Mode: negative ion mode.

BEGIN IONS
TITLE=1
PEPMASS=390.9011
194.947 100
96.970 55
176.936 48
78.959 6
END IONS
Reads as inorganic or metal-containing ion. (p = 0.80).

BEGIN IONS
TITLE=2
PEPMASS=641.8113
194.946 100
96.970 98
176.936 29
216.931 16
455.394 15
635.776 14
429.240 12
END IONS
Reads as inorganic or metal-containing ion. (p = 0.80).

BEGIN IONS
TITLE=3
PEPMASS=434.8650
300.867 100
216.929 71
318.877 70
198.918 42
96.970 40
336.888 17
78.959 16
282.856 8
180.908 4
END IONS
Reads as inorganic or metal-containing ion. (p = 0.80).

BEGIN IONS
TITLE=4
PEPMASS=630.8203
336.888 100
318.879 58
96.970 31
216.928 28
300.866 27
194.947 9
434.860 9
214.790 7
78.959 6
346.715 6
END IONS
Reads as inorganic or metal-containing ion. (p = 0.80).

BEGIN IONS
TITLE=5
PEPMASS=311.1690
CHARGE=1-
311.169 100 precursor
183.012 3 C8H7O3S-
285.874 1
162.007 1
69.008 1
END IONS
Tentatively C11-LAS, CCCCCCC(CCCC)c1ccc(S(=O)(=O)O)cc1 or a related isomer (C17H28O3S, [M-H]-). This scan alone may not settle the call. (p = 0.66).
Possible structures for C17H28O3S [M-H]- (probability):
C11-LAS, CCCCCCC(CCCC)c1ccc(S(=O)(=O)O)cc1: 15%
4-undecan-3-ylbenzenesulfonic acid, CCCCCCCCC(CC)c1ccc(S(=O)(=O)O)cc1: 7%
none of these: 78%

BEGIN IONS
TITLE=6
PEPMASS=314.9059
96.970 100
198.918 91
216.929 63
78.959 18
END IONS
Reads as inorganic or metal-containing ion. (p = 0.80).

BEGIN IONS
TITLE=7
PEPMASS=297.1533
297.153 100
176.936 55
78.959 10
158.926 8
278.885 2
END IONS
Reads as inorganic or metal-containing ion. (p = 0.80).

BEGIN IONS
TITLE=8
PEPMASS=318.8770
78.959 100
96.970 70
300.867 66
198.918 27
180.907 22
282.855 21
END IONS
Reads as inorganic or metal-containing ion. (p = 0.80).

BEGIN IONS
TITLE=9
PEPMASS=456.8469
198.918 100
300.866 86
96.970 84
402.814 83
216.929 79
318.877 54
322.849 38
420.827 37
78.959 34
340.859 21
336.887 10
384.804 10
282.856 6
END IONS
Reads as inorganic or metal-containing ion. (p = 0.80).

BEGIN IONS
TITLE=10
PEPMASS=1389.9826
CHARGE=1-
1389.996 100 precursor
255.234 84 C16H31O2-
152.996 45 C3H6O5P-
241.217 40 C15H29O2-
673.486 33
281.249 33 C18H33O2-
755.034 26
367.282 26
312.301 25
291.870 24
305.740 23
96.970 23 H2O4P-
199.133 22
END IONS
A weak lead: CL 67:2, C76H144O17P2, [M-H]-. (p = 0.52).

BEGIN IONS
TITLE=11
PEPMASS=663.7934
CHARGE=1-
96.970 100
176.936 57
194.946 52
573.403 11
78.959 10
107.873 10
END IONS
Reads as inorganic or metal-containing ion. (p = 0.80).

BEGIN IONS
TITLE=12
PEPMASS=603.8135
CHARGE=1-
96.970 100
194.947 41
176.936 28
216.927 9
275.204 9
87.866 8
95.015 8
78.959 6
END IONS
Reads as inorganic or metal-containing ion. (p = 0.80).

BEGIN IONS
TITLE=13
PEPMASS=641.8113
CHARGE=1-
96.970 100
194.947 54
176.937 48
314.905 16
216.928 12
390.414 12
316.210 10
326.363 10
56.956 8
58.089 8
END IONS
Reads as inorganic or metal-containing ion. (p = 0.80).

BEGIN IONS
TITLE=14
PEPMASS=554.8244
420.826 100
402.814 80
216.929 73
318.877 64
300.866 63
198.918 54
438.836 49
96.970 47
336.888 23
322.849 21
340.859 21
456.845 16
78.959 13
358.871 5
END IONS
Reads as inorganic or metal-containing ion. (p = 0.80).

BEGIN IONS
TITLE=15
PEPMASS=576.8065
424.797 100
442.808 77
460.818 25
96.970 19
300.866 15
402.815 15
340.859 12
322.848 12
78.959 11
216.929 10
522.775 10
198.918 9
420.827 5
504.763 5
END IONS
Reads as inorganic or metal-containing ion. (p = 0.80).

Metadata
Sample origin: Homo sapiens
MS platform: Thermo Q Exactive Orbitrap
Study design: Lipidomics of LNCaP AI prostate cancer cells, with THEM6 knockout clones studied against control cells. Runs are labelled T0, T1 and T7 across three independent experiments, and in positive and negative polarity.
Extract: butanol-methanol (1:1)
Strain: LNCaP AI
Material: LNCaP AI cells
Method: negative polarity, reversed-phase C18
Sample: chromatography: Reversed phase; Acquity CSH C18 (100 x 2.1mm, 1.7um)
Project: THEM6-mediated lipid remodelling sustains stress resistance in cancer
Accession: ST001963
